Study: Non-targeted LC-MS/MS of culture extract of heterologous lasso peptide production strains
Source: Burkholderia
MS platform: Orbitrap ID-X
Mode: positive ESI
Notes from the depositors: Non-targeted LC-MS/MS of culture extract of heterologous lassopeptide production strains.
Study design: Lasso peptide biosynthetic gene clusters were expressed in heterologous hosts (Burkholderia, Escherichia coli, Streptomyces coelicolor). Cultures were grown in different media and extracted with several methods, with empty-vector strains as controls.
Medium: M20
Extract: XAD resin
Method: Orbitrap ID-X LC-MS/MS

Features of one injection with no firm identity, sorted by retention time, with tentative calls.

{"SpectrumId": "S1", "SelectedIonMz": 531.2196, "Z": "1+", "RtSeconds": 193, "peaks": [[72.0807, 475, "C4H10N+"], [74.0600, 150, "C3H8NO+"], [84.0442, 214, "C4H6NO+"], [84.0806, 142, "C5H10N+"], [86.0600, 212, "C4H8NO+"], [86.0963, 1000, "C5H12N+"], [110.0713, 698, "C5H8N3+"], [116.0707, 189, "C5H10NO2+"], [127.0868, 157, "C6H11N2O+"], [129.1022, 250, "C6H13N2O+"], [136.0757, 132, "C8H10NO+"], [143.1180, 209, "C7H15N2O+"], [155.0816, 149, "C7H11N2O2+"], [159.0920, 449, "C10H11N2+"], [164.1186, 114, "C9H14N3+"], [171.1133, 120, "C8H15N2O2+"], [183.1134, 226, "C9H15N2O2+"], [184.1084, 144, "C8H14N3O2+"], [195.0763, 143, "C9H11N2O3+"], [200.1400, 198, "C9H18N3O2+"], [209.1403, 827, "C10H17N4O+"], [230.1147, 277], [237.1355, 752], [294.1245, 217, "C17H16N3O2+"], [301.1519, 214], [303.0996, 329, "C18H13N3O2+•"], [320.1259, 149], [382.1901, 120]]}
Call: Ion formula probably C24H31N6O8+. Another ion of the same compound would help confirm this. Confidence 0.54.

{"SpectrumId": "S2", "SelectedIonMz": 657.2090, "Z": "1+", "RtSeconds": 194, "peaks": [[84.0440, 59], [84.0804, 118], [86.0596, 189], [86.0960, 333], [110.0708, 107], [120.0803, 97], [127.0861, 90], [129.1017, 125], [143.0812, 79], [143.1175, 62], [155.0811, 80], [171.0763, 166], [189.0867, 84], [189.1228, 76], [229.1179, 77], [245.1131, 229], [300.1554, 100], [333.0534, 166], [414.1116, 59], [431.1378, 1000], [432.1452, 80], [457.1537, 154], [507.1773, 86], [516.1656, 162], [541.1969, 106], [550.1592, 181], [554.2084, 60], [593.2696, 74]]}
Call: Ranked ion formulas (unconfirmed): C35H33N2O11+ (96% of fragment height). By mass alone: 171.0763 C7H11N2O3+, 143.0812 C6H11N2O2+, 120.0803 C8H10N+, 110.0708 C5H8N3+, 86.0960 C5H12N+, 86.0596 C4H8NO+, 84.0804 C5H10N+, 84.0440 C4H6NO+. Often a marker: 86.0960 (leucine or isoleucine immonium); isomers are possible.

{"SpectrumId": "S3", "SelectedIonMz": 565.2620, "Z": "1+", "RtSeconds": 195, "peaks": [[84.0441, 220, "C4H6NO+"], [86.0961, 812, "C5H12N+"], [101.0706, 211, "C4H9N2O+"], [120.0804, 238, "C8H10N+"], [129.1019, 546, "C6H13N2O+"], [136.0755, 883, "C8H10NO+"], [143.1177, 151, "C7H15N2O+"], [157.0969, 131, "C7H13N2O2+"], [171.1127, 311, "C8H15N2O2+"], [193.0972, 1000, "C10H13N2O2+"], [207.1131, 140, "C11H15N2O2+"], [214.1193, 123, "C9H16N3O3+"], [221.0924, 288, "C11H13N2O3+"], [225.1604, 178, "C12H21N2O2+"], [230.1293, 151, "C13H16N3O+"], [231.1131, 208, "C13H15N2O2+"], [239.1030, 376], [248.1398, 180, "C13H18N3O2+"], [259.1080, 132, "C14H15N2O3+"], [276.1348, 148, "C14H18N3O3+"], [289.1553, 185, "C16H21N2O3+"], [296.1253, 243], [327.2035, 174, "C15H27N4O4+"], [349.1881, 163], [377.1841, 144, "C23H25N2O3+"], [387.2045, 136], [395.1943, 136], [462.2731, 196, "C23H36N5O5+"]]}
Call: Ion formula probably C25H37N6O9+. Another ion of the same compound would help confirm this. Confidence 0.68.

{"SpectrumId": "S4", "SelectedIonMz": 462.2358, "Z": "1+", "RtSeconds": 196, "peaks": [[70.0652, 1000, "C4H8N+"], [72.0808, 192, "C4H10N+"], [84.0444, 367, "C4H6NO+"], [84.0808, 46, "C5H10N+"], [86.0965, 132, "C5H12N+"], [89.0597, 130], [101.0710, 370, "C4H9N2O+"], [110.0714, 35], [115.0866, 107, "C5H11N2O+"], [116.0706, 40, "C5H10NO2+"], [120.0809, 118, "C8H10N+"], [129.1023, 57, "C6H13N2O+"], [133.0860, 104], [141.1023, 337, "C7H13N2O+"], [166.0865, 124, "C9H12NO2+"], [169.0973, 186, "C8H13N2O2+"], [198.1238, 75, "C9H16N3O2+"], [207.0799, 29], [217.1185, 51, "C9H17N2O4+"], [226.1190, 286, "C10H16N3O3+"], [231.1132, 108, "C13H15N2O2+"], [276.1346, 249, "C14H18N3O3+"], [277.1187, 207, "C14H17N2O4+"], [294.1452, 72, "C14H20N3O4+"], [297.1563, 48, "C13H21N4O4+"], [374.1719, 29], [391.1979, 111, "C19H27N4O5+"], [462.2346, 66, "C22H32N5O6+ (precursor)"]]}
Call: Likely formula C22H31N5O6 ([M+H]+, ion C22H32N5O6+). Confidence 0.81.

{"SpectrumId": "S5", "SelectedIonMz": 528.3028, "Z": "1+", "RtSeconds": 197, "peaks": [[72.0805, 145, "C4H10N+"], [84.0440, 67, "C4H6NO+"], [84.0804, 61, "C5H10N+"], [86.0597, 34], [86.0961, 247, "C5H12N+"], [101.0706, 40, "C4H9N2O+"], [110.0709, 52, "C5H8N3+"], [116.0703, 32], [120.0804, 40], [127.0861, 31], [128.1065, 54, "C7H14NO+"], [129.1019, 66, "C6H13N2O+"], [130.0500, 25], [136.0756, 44, "C8H10NO+"], [148.0602, 26], [157.1332, 191, "C8H17N2O+"], [158.1174, 22], [169.1336, 54, "C9H17N2O+"], [183.1485, 42, "C10H19N2O+"], [185.1282, 86, "C9H17N2O2+"], [197.1284, 33], [215.1389, 39], [227.1023, 24], [241.1295, 28], [245.1132, 1000, "C10H17N2O5+"], [269.1245, 25], [291.1716, 34], [344.1799, 53, "C15H26N3O6+"]]}
Call: Ion formula probably C24H42N5O8+. Confidence 0.57.

{"SpectrumId": "S6", "SelectedIonMz": 559.2401, "Z": "1+", "RtSeconds": 197, "peaks": [[72.0806, 245, "C4H10N+"], [84.0442, 145, "C4H6NO+"], [84.0806, 148, "C5H10N+"], [86.0599, 133, "C4H8NO+"], [86.0963, 530, "C5H12N+"], [102.0550, 76, "C4H8NO2+"], [110.0712, 89, "C5H8N3+"], [116.0706, 103, "C5H10NO2+"], [120.0807, 298, "C8H10N+"], [127.0866, 92, "C6H11N2O+"], [129.1022, 264, "C6H13N2O+"], [136.0757, 1000, "C8H10NO+"], [141.1022, 76, "C7H13N2O+"], [143.0818, 79, "C6H11N2O2+"], [171.0768, 89, "C7H11N2O3+"], [183.1499, 132, "C10H19N2O+"], [186.1241, 92, "C8H16N3O2+"], [200.1033, 111, "C8H14N3O3+"], [201.0869, 89, "C8H13N2O4+"], [218.1146, 77], [231.1136, 161, "C13H15N2O2+"], [244.1304, 144], [245.1144, 118], [249.1241, 333, "C13H17N2O3+"], [265.1195, 108], [277.1196, 108, "C17H15N3O+•"], [283.1304, 224, "C16H17N3O2+•"], [342.1850, 91, "C24H24NO+"]]}
Call: Ion formula probably C27H35N4O9+. Confidence 0.60.

{"SpectrumId": "S7", "SelectedIonMz": 431.2511, "Z": "1+", "RtSeconds": 197, "peaks": [[70.0651, 1000, "C4H8N+"], [72.0807, 693, "C4H10N+"], [74.0600, 190, "C3H8NO+"], [84.0808, 96, "C5H10N+"], [86.0964, 576, "C5H12N+"], [99.0917, 347, "C5H11N2+"], [100.0757, 76, "C5H10NO+"], [116.0706, 53, "C5H10NO2+"], [120.0808, 134, "C8H10N+"], [129.1024, 103, "C6H13N2O+"], [141.1138, 57, "C6H13N4+"], [142.0978, 69, "C6H12N3O+"], [159.0921, 98, "C10H11N2+"], [170.0604, 179, "C11H8NO+"], [171.1133, 248, "C8H15N2O2+"], [183.1497, 64, "C10H19N2O+"], [185.1654, 91, "C10H21N2O+"], [187.1083, 132, "C8H15N2O3+"], [191.1182, 51, "C11H15N2O+"], [198.1611, 64], [199.1084, 170, "C9H15N2O3+"], [215.1398, 74, "C10H19N2O3+"], [233.1507, 124], [245.1141, 133, "C10H17N2O5+"], [330.2041, 62], [353.2565, 52], [395.2793, 86], [413.2897, 113]]}
Call: Likely formula C19H34N4O7 ([M+H]+, ion C19H35N4O7+). This scan alone may not settle the call. Confidence 0.83.

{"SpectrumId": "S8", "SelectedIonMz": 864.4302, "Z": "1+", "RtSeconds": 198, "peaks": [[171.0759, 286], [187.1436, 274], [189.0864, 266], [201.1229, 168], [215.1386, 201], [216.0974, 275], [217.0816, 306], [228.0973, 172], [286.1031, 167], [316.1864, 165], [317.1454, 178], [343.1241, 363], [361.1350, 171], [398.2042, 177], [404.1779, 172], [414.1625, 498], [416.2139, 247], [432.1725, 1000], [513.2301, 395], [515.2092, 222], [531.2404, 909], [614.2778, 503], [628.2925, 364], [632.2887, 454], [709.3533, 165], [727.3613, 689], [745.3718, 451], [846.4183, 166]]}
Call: Precursor loses H2O to 846.4183. By mass alone: 171.0759 C7H11N2O3+.

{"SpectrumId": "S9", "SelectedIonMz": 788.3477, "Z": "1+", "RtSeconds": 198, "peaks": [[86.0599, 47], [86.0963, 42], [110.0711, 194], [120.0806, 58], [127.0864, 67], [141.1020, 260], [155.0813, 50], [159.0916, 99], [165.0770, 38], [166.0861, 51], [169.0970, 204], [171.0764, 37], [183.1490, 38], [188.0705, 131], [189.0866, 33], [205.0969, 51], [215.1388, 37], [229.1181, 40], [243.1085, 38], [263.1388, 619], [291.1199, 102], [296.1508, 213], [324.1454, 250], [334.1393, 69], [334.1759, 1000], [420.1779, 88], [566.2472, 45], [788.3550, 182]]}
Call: By mass alone: 169.0970 C8H13N2O2+, 159.0916 C10H11N2+, 155.0813 C7H11N2O2+, 141.1020 C7H13N2O+, 127.0864 C6H11N2O+, 120.0806 C8H10N+, 110.0711 C5H8N3+. Often a marker: 110.0711 (histidine immonium); isomers are possible.

{"SpectrumId": "S10", "SelectedIonMz": 909.4206, "Z": "1+", "RtSeconds": 200, "peaks": [[102.0548, 203, "C4H8NO2+"], [120.0811, 260, "C8H10N+"], [127.0866, 971, "C6H11N2O+"], [129.1022, 275, "C6H13N2O+"], [141.1030, 232, "C7H13N2O+"], [143.0816, 404, "C6H11N2O2+"], [155.0814, 618, "C7H11N2O2+"], [167.0811, 197, "C8H11N2O2+"], [169.1333, 203, "C9H17N2O+"], [171.0766, 893, "C7H11N2O3+"], [181.0973, 213, "C9H13N2O2+"], [183.1134, 441, "C9H15N2O2+"], [187.1088, 224], [189.0871, 368, "C7H13N2O4+"], [209.0923, 368, "C10H13N2O3+"], [226.1195, 537], [229.1187, 1000], [242.1150, 358, "C11H12N7+"], [244.1313, 203, "C11H14N7+"], [245.1131, 208, "C10H17N2O5+"], [268.1309, 333, "C13H14N7+"], [283.1417, 230, "C13H15N8+"], [286.1409, 249], [295.1405, 216], [302.1336, 184, "C12H20N3O6+"], [338.1362, 178, "C16H16N7O2+"], [455.2133, 226], [739.3657, 365]]}
Call: Ion formula probably C40H61N8O16+. Another ion of the same compound would help confirm this. Confidence 0.80.

{"SpectrumId": "S11", "SelectedIonMz": 631.3082, "Z": "1+", "RtSeconds": 200, "peaks": [[84.0805, 47, "C5H10N+"], [120.0805, 60, "C8H10N+"], [129.1019, 85, "C6H13N2O+"], [217.1333, 27], [222.1236, 64, "C11H16N3O2+"], [227.1026, 21], [231.1491, 22], [240.1342, 81, "C11H18N3O3+"], [245.1130, 1000, "C10H17N2O5+"], [304.1656, 27], [337.1866, 20], [359.2072, 35], [369.1919, 105], [387.2029, 116], [392.1818, 112, "C19H26N3O6+"], [484.2542, 20], [631.3076, 103, "C30H43N6O9+ (precursor)"]]}
Call: Likely formula C30H42N6O9 ([M+H]+, ion C30H43N6O9+). Confidence 0.74.
Candidates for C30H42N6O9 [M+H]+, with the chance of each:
CCC(C)C(N)C(=O)NC(CO)C(=O)NC(Cc1c[nH]c2ccccc12)C(=O)N1CCCC1C(=O)NC(CCC(=O)O)C(=O)O (in silico), p=0.10
CC(O)C(=O)NC(CCCCN)C(=O)NC(Cc1c[nH]c2ccccc12)C(=O)N1CCCC1C(=O)NC(CCC(=O)O)C(=O)O (in silico), p=0.08
something else, p=0.82

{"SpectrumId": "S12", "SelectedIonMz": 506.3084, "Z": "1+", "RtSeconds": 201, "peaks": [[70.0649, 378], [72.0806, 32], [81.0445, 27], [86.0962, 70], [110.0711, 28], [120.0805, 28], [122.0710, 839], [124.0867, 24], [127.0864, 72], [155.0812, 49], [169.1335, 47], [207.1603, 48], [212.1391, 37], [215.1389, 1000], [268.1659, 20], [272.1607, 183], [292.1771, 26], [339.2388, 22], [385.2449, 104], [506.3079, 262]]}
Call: By mass alone: 127.0864 C6H11N2O+, 122.0710 C6H8N3+, 86.0962 C5H12N+, 70.0649 C4H8N+. Often a marker: 70.0649 (proline immonium); isomers are possible.

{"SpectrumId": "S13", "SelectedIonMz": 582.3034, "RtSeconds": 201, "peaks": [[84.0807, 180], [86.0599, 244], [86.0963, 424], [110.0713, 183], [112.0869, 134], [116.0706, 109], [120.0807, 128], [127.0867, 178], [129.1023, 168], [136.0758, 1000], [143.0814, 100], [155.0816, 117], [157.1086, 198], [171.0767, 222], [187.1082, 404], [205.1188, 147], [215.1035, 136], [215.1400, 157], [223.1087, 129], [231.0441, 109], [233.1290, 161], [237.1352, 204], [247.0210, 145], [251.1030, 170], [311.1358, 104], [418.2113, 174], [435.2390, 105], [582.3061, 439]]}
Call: By mass alone: 171.0767 C7H11N2O3+, 155.0816 C7H11N2O2+, 143.0814 C6H11N2O2+, 136.0758 C8H10NO+, 129.1023 C6H13N2O+, 127.0867 C6H11N2O+, 120.0807 C8H10N+, 116.0706 C5H10NO2+, 112.0869 C5H10N3+, 110.0713 C5H8N3+, 86.0963 C5H12N+, 86.0599 C4H8NO+, 84.0807 C5H10N+. Often a marker: 136.0758 (tyrosine immonium), 110.0713 (histidine immonium), 86.0963 (leucine or isoleucine immonium); isomers are possible.

{"SpectrumId": "S14", "SelectedIonMz": 463.2187, "Z": "1+", "RtSeconds": 202, "peaks": [[70.0651, 658, "C4H8N+"], [72.0808, 1000, "C4H10N+"], [84.0444, 25], [86.0964, 356, "C5H12N+"], [110.0711, 22], [116.0705, 24], [119.0491, 30], [120.0808, 25], [123.0442, 36], [136.0757, 573, "C8H10NO+"], [141.1022, 429, "C7H13N2O+"], [147.0442, 39], [155.0813, 54, "C7H11N2O2+"], [159.0918, 30], [165.0547, 267, "C9H9O3+"], [169.0972, 258, "C8H13N2O2+"], [182.0812, 470, "C9H12NO3+"], [183.0764, 31], [183.1492, 286, "C10H19N2O+"], [211.1442, 133, "C11H19N2O2+"], [253.1184, 36], [254.1500, 42, "C12H20N3O3+"], [281.1498, 66, "C14H21N2O4+"], [282.1813, 97, "C14H24N3O3+"], [295.1656, 72, "C15H23N2O4+"], [392.2182, 56, "C20H30N3O5+"]]}
Call: Ion formula probably C22H31N4O7+. Confidence 0.68.

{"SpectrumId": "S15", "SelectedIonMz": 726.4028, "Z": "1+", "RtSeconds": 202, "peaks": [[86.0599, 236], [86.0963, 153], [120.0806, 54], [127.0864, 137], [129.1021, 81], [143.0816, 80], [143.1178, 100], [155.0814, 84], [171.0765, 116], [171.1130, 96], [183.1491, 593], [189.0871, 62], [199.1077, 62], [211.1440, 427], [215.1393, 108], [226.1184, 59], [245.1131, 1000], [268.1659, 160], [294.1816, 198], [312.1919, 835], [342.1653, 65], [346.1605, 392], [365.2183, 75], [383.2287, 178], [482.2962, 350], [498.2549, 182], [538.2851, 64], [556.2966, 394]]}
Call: By mass alone: 171.1130 C8H15N2O2+, 171.0765 C7H11N2O3+, 155.0814 C7H11N2O2+, 143.1178 C7H15N2O+, 143.0816 C6H11N2O2+, 129.1021 C6H13N2O+, 127.0864 C6H11N2O+, 120.0806 C8H10N+, 86.0963 C5H12N+, 86.0599 C4H8NO+. Often a marker: 86.0963 (leucine or isoleucine immonium); isomers are possible.

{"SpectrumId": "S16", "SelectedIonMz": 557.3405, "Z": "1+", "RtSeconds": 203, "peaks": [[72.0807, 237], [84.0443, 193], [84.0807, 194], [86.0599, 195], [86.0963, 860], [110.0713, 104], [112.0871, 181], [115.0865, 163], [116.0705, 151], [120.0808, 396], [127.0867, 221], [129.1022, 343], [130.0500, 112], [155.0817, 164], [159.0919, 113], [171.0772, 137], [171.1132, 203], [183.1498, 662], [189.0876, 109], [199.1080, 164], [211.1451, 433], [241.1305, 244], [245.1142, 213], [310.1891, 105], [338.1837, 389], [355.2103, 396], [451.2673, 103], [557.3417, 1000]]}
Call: By mass alone: 159.0919 C10H11N2+, 155.0817 C7H11N2O2+, 130.0500 C5H8NO3+, 129.1022 C6H13N2O+, 127.0867 C6H11N2O+, 120.0808 C8H10N+, 116.0705 C5H10NO2+, 115.0865 C5H11N2O+, 110.0713 C5H8N3+, 86.0963 C5H12N+, 86.0599 C4H8NO+, 84.0807 C5H10N+, 84.0443 C4H6NO+, 72.0807 C4H10N+. Often a marker: 120.0808 (phenylalanine immonium), 86.0963 (leucine or isoleucine immonium), 84.0807 (lysine or pipecolate immonium); isomers are possible.

{"SpectrumId": "S17", "SelectedIonMz": 407.1896, "Z": "1+", "RtSeconds": 203, "peaks": [[70.0654, 790, "C4H8N+"], [72.0811, 250, "C4H10N+"], [84.0449, 77, "C4H6NO+"], [84.0812, 167, "C5H10N+"], [86.0969, 1000, "C5H12N+"], [102.0556, 85, "C4H8NO2+"], [110.0718, 45, "C5H8N3+"], [116.0713, 69, "C5H10NO2+"], [120.0816, 419, "C8H10N+"], [129.1031, 166, "C6H13N2O+"], [130.0871, 98, "C6H12NO2+"], [143.1190, 78], [147.1138, 146], [171.1144, 34], [185.0936, 46, "C11H14NaO+"], [191.1198, 74], [195.0757, 73, "C9H11N2O3+"], [197.1302, 51], [213.0890, 65, "C12H14NaO2+"], [215.1411, 238, "C13H20NaO+"], [237.1255, 66, "C15H18NaO+"], [243.1363, 89], [262.1430, 94, "C15H20NO3+"], [263.1416, 88], [308.1613, 122, "C15H22N3O4+"], [349.1871, 42, "C17H25N4O4+"], [359.1961, 108], [407.1934, 174, "C17H28N4NaO6+ (precursor)"]]}
Call: Ion formula probably C17H28N4NaO6+. Another ion of the same compound would help confirm this. Confidence 0.60.

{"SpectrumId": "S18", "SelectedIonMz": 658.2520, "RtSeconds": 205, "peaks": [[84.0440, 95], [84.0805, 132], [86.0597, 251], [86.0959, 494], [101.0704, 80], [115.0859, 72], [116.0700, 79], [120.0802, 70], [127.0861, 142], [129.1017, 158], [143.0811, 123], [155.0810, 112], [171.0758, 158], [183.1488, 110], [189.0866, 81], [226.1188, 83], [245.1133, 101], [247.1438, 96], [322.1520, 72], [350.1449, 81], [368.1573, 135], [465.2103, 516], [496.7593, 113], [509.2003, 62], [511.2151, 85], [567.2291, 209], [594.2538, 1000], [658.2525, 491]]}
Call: By mass alone: 171.0758 C7H11N2O3+, 143.0811 C6H11N2O2+, 120.0802 C8H10N+, 116.0700 C5H10NO2+, 115.0859 C5H11N2O+, 101.0704 C4H9N2O+, 86.0959 C5H12N+, 86.0597 C4H8NO+, 84.0805 C5H10N+, 84.0440 C4H6NO+. Often a marker: 86.0959 (leucine or isoleucine immonium); isomers are possible.

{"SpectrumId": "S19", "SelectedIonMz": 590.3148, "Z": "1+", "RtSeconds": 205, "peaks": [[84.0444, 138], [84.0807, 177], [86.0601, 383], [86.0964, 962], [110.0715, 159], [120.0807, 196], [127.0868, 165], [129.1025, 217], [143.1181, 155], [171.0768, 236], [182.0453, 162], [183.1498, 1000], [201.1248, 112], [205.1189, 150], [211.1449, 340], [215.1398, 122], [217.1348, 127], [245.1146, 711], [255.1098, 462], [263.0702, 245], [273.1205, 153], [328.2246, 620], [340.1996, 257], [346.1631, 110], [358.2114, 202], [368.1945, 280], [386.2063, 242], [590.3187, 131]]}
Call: By mass alone: 143.1181 C7H15N2O+, 129.1025 C6H13N2O+, 127.0868 C6H11N2O+, 120.0807 C8H10N+, 86.0964 C5H12N+, 86.0601 C4H8NO+, 84.0807 C5H10N+, 84.0444 C4H6NO+. Often a marker: 120.0807 (phenylalanine immonium), 86.0964 (leucine or isoleucine immonium), 84.0807 (lysine or pipecolate immonium); isomers are possible.
